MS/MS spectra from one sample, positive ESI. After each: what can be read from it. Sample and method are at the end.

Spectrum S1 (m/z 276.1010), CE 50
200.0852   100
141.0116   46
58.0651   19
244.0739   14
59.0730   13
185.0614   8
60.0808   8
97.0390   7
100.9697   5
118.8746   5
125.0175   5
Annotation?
Losses from the precursor: CH4O to 244.0739. Ranked ion formulas (unconfirmed): C10H18N3O4S+ 0.86. If right, neutral C10H17N3O4S, [M+H]+. Assuming C10H18N3O4S+: fragments: 244.0739 C9H14N3O3S+, 200.0852 C8H14N3OS+, 141.0116 C5H5N2OS+, 125.0175 C5H5N2S+, 100.9697 C3HO2S+, 97.0390 C4H5N2O+, 60.0808 C3H10N+, 58.0651 C3H8N+. Retention time: 5.8 min.

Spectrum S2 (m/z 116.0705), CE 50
70.0652   100 = C4H8N+ pyrrolinium (proline/pyrrolidine immonium)
116.0712   22 = precursor
74.4041   10
86.1347   10
51.8066   10
Annotation?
[M+H]+ of C5H9NO2, probably Proline, O=C(O)C1CCCN1. Likely class: Carboxylic acids and derivatives. A better scan would help confirm this. Confidence 0.84. Retention time: 5.8 min.
Ranked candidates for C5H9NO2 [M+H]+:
84% Proline, O=C(O)C1CCCN1
16% other

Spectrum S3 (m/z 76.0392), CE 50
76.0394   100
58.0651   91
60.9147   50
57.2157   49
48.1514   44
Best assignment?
Ion formula C2H6NO2+; adduct and structure open. A better scan would help confirm this. Some main peaks are unassigned, so the spectrum may be mixed. Retention time: 5.8 min.

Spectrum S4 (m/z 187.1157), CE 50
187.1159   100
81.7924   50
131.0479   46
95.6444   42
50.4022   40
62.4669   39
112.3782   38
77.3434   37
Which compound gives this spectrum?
Ion formula probably C9H16NO3+. What was isolated is the M+1 isotope of that ion. The spectrum may be mixed. Retention time: 5.8 min.

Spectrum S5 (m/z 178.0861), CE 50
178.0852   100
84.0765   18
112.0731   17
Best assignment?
Ion formula probably C10H12NO2+. A better scan would help confirm this. Retention time: 5.8 min.

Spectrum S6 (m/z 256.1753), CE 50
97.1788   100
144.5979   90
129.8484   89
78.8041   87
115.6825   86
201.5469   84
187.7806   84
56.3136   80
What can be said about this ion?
Ion formula C10H26NO6+; adduct and structure open. Another ion of the same compound would help confirm this. Some main peaks are unassigned, so the spectrum may be mixed. Retention time: 5.8 min.

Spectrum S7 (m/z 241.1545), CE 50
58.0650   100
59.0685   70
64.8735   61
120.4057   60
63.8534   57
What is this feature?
Ion formula C12H21N2O3+; adduct and structure open. A better scan would help confirm this. Some main peaks are unassigned, so the spectrum may be mixed. Retention time: 5.8 min.

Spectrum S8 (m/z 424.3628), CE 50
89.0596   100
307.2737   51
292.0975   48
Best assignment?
Tentatively Laureth-5, CCCCCCCCCCCCOCCOCCOCCOCCOCCO or a related isomer (C22H46O6, [M+NH4]+). A better scan would help confirm this. Confidence 0.63. Retention time: 5.8 min.
Ranked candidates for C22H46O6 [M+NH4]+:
63% Laureth-5, CCCCCCCCCCCCOCCOCCOCCOCCOCCO
37% other

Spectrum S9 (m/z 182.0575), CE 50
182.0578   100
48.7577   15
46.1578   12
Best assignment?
Ion formula C5H13NO4P+; adduct and structure open. A better scan would help confirm this. Retention time: 5.8 min.

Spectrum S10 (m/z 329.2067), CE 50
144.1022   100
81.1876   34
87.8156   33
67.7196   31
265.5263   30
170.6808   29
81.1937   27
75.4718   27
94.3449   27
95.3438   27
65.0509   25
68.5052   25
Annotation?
Ion formula C16H29N2O5+; adduct and structure open. A better scan would help confirm this. Some main peaks are unassigned, so the spectrum may be mixed. Retention time: 5.8 min.

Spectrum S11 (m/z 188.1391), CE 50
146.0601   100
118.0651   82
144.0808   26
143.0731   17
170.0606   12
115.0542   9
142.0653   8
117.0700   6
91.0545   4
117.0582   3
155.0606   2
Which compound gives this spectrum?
Unassigned. The spectrum may be mixed. Retention time: 5.8 min.

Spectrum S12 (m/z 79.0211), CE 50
79.0212   100 = precursor
63.9977   29
61.0105   8 = C2H5S+ (loss of H2O)
49.0481   5
40.7995   4
Best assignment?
Tentatively Dimethyl sulfoxide, C[S+](C)[O-] or a related isomer (C2H6OS, [M+H]+). Confidence 0.53. Retention time: 5.8 min.
Ranked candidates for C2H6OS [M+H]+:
43% Dimethyl sulfoxide, C[S+](C)[O-]
7% 2-Mercaptoethanol, OCCS
5% 1-sulfanylethanol, CC(O)S
45% other

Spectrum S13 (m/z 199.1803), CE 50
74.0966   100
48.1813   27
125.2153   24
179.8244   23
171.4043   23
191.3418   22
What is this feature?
Ion formula C11H23N2O+; adduct and structure open. A better scan would help confirm this. Some main peaks are unassigned, so the spectrum may be mixed. Retention time: 5.8 min.

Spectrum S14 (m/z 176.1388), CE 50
85.0283   100 = C4H5O2+ (loss of C3H13N3)
60.0807   59 = C3H10N+
117.0546   38
71.0491   19 = C4H7O+
75.0440   12 = C3H7O2+
57.0334   12 = C3H5O+
43.0178   10 = C2H3O+
118.0860   3
Which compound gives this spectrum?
Ion formula probably C7H18N3O2+. Confidence 0.57. The spectrum may be mixed. Retention time: 5.8 min.
Ranked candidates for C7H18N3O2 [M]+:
14% C[N+](C)(C)CC(O)CC(=O)NN (in silico)
86% other

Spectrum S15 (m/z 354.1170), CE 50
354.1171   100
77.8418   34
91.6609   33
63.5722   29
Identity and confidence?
Ion formula C12H21KN5O5+; adduct and structure open. Another ion of the same compound would help confirm this. Retention time: 5.8 min.

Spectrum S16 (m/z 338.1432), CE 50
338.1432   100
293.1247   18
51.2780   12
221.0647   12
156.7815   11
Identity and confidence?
Ion formula C12H21N5NaO5+; adduct and structure open. A better scan would help confirm this. Retention time: 5.8 min.

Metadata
Mass spectrometer: Thermo Orbitrap Exploris 240
Run type: pooled QC
Sample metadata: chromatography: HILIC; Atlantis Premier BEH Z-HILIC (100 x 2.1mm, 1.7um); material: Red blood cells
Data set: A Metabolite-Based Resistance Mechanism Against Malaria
